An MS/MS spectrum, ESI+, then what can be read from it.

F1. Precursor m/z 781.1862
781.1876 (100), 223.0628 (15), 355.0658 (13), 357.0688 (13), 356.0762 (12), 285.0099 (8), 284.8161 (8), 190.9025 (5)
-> Reads as siloxane background ion. (p = 0.95). Observed at 10.0 min.

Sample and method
Sample origin: Mus musculus
MS platform: maXis
Preparation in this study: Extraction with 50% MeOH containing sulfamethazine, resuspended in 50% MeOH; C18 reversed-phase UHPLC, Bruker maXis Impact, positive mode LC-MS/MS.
This injection: extract: 50% methanol; material: fecal pellet; method: C18 UHPLC maXis positive; time: pre-injection day 1; treatment: control (no stimulation); latitude and longitude as deposited: 34.15 N, 118.14 W; genotype: ChAT-Cre
Dataset: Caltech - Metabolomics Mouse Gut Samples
Keywords: mouse, fecal, cecum
